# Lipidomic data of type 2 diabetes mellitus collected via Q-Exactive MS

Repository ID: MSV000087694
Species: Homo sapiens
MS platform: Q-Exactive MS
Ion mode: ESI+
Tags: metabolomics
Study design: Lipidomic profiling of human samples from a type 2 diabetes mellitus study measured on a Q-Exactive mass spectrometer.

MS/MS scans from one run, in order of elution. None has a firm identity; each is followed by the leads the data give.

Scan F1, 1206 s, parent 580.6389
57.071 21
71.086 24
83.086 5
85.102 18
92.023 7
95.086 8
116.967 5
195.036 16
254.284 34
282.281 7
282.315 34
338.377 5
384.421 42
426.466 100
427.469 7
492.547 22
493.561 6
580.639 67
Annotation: Ion formula C39H82NO+; adduct and structure open.

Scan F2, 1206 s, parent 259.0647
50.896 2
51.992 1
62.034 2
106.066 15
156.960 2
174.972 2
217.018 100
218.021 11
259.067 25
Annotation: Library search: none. Ranked ion formulas (unconfirmed): C12H11N4OS+ (58% of fragment height). If right, neutral C12H10N4OS, [M+H]+. Under C12H11N4OS+: main product ions: 217.018 C9H5N4OS+, 106.066 C7H8N+. Neutral losses: C3H6 to 217.018.

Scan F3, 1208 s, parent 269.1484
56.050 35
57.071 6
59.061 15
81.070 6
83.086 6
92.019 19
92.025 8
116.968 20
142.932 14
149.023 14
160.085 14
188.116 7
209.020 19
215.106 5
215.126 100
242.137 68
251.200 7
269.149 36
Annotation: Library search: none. Formula: undetermined. Low-mass fragments fit 83.086 C6H11+, 81.070 C6H9+, 59.061 C2H7N2+.

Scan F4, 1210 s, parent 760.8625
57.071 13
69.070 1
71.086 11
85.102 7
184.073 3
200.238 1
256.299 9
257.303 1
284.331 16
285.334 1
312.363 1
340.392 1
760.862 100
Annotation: Best ion formula, uncertain: C53H110N+. (p = 0.69).
Fragment ions: 760.862 C53H110N+ (precursor) | 200.238 C13H30N+ | 85.102 C6H13+ | 71.086 C5H11+ | 57.071 C4H9+
Possible structures for C53H110N [M]+ (probability): hexadecyl-methyl-dioctadecylazanium, CCCCCCCCCCCCCCCCCC[N+](C)(CCCCCCCCCCCCCCCC)CCCCCCCCCCCCCCCCCC 33% | ethyl-tri(heptadecyl)azanium, CCCCCCCCCCCCCCCCC[N+](CC)(CCCCCCCCCCCCCCCCC)CCCCCCCCCCCCCCCCC 20% | not listed 47%

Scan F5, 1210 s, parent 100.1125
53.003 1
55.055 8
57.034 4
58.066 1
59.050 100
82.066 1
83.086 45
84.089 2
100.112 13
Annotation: Ion formula C6H14N+; adduct and structure open. Some main peaks are unassigned, so the spectrum may be mixed.

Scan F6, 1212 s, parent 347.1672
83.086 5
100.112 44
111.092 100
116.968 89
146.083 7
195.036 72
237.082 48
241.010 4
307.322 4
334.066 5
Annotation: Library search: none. Formula: undetermined. Low-mass fragments fit 111.092 C6H11N2+, 100.112 C6H14N+.

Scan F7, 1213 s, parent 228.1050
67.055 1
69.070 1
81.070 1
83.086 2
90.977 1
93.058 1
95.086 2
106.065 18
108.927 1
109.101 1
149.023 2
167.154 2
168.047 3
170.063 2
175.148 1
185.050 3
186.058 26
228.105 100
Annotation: Best ion formula, uncertain: C11H18NO2S+. The call may need more than this one scan. (p = 0.79).
Fragment ions: 228.105 C11H18NO2S+ (precursor) | 186.058 C8H12NO2S+ loss of C3H6 | 170.063 C8H12NOS+ loss of C3H6O | 168.047 C8H10NOS+ loss of C3H8O | 109.101 C8H13+ | 106.065 C7H8N+ | 95.086 C7H11+ | 83.086 C6H11+ | 69.070 C5H9+

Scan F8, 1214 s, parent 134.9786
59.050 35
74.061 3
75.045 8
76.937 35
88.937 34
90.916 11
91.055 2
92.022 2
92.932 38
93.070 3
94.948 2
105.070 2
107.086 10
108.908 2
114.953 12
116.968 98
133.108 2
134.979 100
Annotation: Likely inorganic or metal-containing ion. (p = 0.80)

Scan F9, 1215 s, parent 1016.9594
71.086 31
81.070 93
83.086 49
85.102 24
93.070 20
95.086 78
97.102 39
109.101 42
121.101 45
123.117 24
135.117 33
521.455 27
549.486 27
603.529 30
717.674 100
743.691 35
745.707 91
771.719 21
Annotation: Ion formula C65H126NO6+; adduct and structure open. Class: Glycerolipids. (p = 0.93).
Fragment ions: 745.707 C49H93O4+ | 743.691 C49H91O4+ | 135.117 C10H15+ | 123.117 C9H15+ | 121.101 C9H13+ | 109.101 C8H13+ | 97.102 C7H13+ | 95.086 C7H11+ | 93.070 C7H9+ | 85.102 C6H13+ | 83.086 C6H11+ | 81.070 C6H9+ | 71.086 C5H11+

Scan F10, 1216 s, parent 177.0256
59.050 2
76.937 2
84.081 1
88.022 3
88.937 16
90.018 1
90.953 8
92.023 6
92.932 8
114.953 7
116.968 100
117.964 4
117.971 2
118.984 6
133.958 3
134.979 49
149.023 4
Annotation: Likely inorganic or metal-containing ion. (p = 0.80)

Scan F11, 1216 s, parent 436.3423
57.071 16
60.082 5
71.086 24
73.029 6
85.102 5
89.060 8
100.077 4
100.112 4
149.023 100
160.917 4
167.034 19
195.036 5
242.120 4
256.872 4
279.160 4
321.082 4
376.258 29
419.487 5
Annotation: Tentatively Diisononyl phthalate, CC(C)CCCCCCOC(=O)c1ccccc1C(=O)OCCCCCCC(C)C or a related isomer (C26H42O4, [M+NH4]+). (p = 0.53).
Fragment ions: 279.160 C16H23O4+ | 167.034 C8H7O4+ | 149.023 C8H5O3+ | 85.102 C6H13+ | 73.029 C3H5O2+ | 71.086 C5H11+ | 57.071 C4H9+
Possible structures for C26H42O4 [M+NH4]+ (probability): Diisononyl phthalate, CC(C)CCCCCCOC(=O)c1ccccc1C(=O)OCCCCCCC(C)C 53% | Dinonyl phthalate, CCCCCCCCCOC(=O)c1ccccc1C(=O)OCCCCCCCCC 4% | not listed 43%

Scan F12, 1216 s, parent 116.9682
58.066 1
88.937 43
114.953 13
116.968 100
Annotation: Likely inorganic or metal-containing ion. (p = 0.80)

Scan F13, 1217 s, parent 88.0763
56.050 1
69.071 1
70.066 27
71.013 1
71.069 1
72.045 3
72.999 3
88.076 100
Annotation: Ion formula C4H10NO+; adduct and structure open. (p = 0.92).
Fragment ions: 88.076 C4H10NO+ (precursor) | 72.045 C3H6NO+ loss of CH4 | 70.066 C4H8N+ loss of H2O
Possible structures (probability): Diethanolamine, OCCNCCO as [M+H-H2O]+ 28% | 1,2-dimethylaziridin-2-ol, CN1CC1(C)O as [M+H]+ 5% | 2-(1-Aziridinyl)ethanol, OCCN1CC1 as [M+H]+ 4% | not listed 63%

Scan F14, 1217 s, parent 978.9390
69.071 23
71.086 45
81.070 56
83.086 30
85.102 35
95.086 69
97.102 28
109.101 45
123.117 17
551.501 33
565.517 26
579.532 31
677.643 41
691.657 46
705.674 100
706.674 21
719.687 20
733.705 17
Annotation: Ion formula C62H124NO6+; adduct and structure open. (p = 0.98).
Fragment ions: 706.674 C45H88NO4+ | 123.117 C9H15+ | 109.101 C8H13+ | 97.102 C7H13+ | 95.086 C7H11+ | 85.102 C6H13+ | 83.086 C6H11+ | 81.070 C6H9+ | 71.086 C5H11+ | 69.071 C5H9+

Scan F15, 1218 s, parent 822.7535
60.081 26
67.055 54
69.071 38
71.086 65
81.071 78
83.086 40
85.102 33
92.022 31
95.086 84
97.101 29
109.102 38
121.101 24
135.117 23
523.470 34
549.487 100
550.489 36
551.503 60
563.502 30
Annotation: Ion formula C51H100NO6+; adduct and structure open. (p = 1.00).
Fragment ions: 551.503 C35H67O4+ | 135.117 C10H15+ | 121.101 C9H13+ | 109.102 C8H13+ | 97.101 C7H13+ | 95.086 C7H11+ | 85.102 C6H13+ | 83.086 C6H11+ | 81.071 C6H9+ | 71.086 C5H11+ | 69.071 C5H9+ | 67.055 C5H7+

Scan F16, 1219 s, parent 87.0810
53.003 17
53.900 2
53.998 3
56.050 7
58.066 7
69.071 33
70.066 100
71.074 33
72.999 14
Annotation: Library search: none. Formula: undetermined. Neutral losses: H2O to 69.071. Low-mass fragments fit 69.071 C5H9+, 58.066 C3H8N+.

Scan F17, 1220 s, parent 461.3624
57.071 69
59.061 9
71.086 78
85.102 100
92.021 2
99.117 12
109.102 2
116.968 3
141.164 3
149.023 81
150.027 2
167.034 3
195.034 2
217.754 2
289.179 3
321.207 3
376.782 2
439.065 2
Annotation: Tentatively CC(C)CCCCCCCCOC(=O)c1ccccc1C(=O)OCCCCCCCC(C)C or a related isomer (C29H48O4, [M+H]+). (p = 0.51).
Fragment ions: 149.023 C8H5O3+ | 99.117 C7H15+ | 85.102 C6H13+ | 71.086 C5H11+ | 57.071 C4H9+
Possible structures for C29H48O4 [M+H]+ (probability): CC(C)CCCCCCCCOC(=O)c1ccccc1C(=O)OCCCCCCCC(C)C 16% | 1-O-decyl 2-O-undecyl benzene-1,2-dicarboxylate, CCCCCCCCCCCOC(=O)c1ccccc1C(=O)OCCCCCCCCCC 8% | CC(C)CCCCCCCCCCOC(=O)c1ccccc1C(=O)OCCCCCC(C)C 5% | 1-O-decyl 2-O-(9-methyldecyl) benzene-1,2-dicarboxylate, CCCCCCCCCCOC(=O)c1ccccc1C(=O)OCCCCCCCCC(C)C 4% | 2-O-(8-methylnonyl) 1-O-undecyl benzene-1,2-dicarboxylate, CCCCCCCCCCCOC(=O)c1ccccc1C(=O)OCCCCCCCC(C)C 3% | not listed 64%

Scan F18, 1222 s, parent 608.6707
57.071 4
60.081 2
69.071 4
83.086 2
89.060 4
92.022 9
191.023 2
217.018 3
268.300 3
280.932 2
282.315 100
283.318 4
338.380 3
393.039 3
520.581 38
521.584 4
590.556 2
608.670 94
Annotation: Best ion formula, uncertain: C41H86NO+.

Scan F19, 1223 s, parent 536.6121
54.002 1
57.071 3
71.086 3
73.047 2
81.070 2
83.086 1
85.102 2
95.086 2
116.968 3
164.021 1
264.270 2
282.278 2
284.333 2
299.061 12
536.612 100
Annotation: Likely siloxane background ion. A better scan would help confirm this. (p = 0.93)

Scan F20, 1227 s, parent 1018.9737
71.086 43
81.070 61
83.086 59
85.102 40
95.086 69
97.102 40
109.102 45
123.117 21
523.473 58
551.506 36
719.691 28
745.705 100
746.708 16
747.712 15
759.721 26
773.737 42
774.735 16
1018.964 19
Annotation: Ion formula C65H128NO6+; adduct and structure open. (p = 0.93).
Fragment ions: 774.735 C50H96NO4+ | 719.691 C47H91O4+ | 123.117 C9H15+ | 109.102 C8H13+ | 97.102 C7H13+ | 95.086 C7H11+ | 85.102 C6H13+ | 83.086 C6H11+ | 81.070 C6H9+ | 71.086 C5H11+

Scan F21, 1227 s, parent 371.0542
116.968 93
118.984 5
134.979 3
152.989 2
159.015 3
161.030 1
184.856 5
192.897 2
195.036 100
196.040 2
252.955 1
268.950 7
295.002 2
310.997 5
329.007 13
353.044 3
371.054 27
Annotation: Likely metal adduct ion. (p = 0.78)

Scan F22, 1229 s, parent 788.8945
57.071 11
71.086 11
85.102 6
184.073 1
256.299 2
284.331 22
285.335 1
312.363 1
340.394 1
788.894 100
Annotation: Best ion formula, uncertain: C55H114N+. (p = 0.66).
Fragment ions: 788.894 C55H114N+ (precursor) | 312.363 C21H46N+ | 284.331 C19H42N+ | 85.102 C6H13+ | 71.086 C5H11+ | 57.071 C4H9+
Possible structures for C55H114N [M]+ (probability): methyl(trioctadecyl)azanium, CCCCCCCCCCCCCCCCCC[N+](C)(CCCCCCCCCCCCCCCCCC)CCCCCCCCCCCCCCCCCC 17% | not listed 83%

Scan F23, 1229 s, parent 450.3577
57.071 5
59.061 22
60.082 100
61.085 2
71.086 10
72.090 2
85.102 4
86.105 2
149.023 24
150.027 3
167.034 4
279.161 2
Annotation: Best ion formula, uncertain: C27H48NO4+. Another ion of the same compound would help confirm this. (p = 0.83).
Fragment ions: 149.023 C8H5O3+ | 85.102 C6H13+ | 71.086 C5H11+ | 57.071 C4H9+

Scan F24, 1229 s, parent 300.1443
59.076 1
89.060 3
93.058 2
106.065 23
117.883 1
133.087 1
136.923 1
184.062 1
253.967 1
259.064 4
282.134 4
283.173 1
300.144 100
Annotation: Best ion formula, uncertain: C14H22NO6+. The call may need more than this one scan. (p = 0.60).
Fragment ions: 300.144 C14H22NO6+ (precursor) | 282.134 C14H20NO5+ loss of H2O | 106.065 C7H8N+ | 93.058 C6H7N+• | 89.060 C4H9O2+

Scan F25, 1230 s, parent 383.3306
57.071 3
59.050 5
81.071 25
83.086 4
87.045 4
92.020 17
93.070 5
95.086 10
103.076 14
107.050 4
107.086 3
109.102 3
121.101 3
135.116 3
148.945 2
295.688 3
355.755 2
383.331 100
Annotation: Best ion formula, uncertain: C27H43O+. A better scan would help confirm this. (p = 0.73).
Fragment ions: 383.331 C27H43O+ (precursor) | 135.116 C10H15+ | 121.101 C9H13+ | 109.102 C8H13+ | 107.086 C8H11+ | 107.050 C7H7O+ | 95.086 C7H11+ | 93.070 C7H9+ | 83.086 C6H11+ | 81.071 C6H9+ | 59.050 C3H7O+ | 57.071 C4H9+
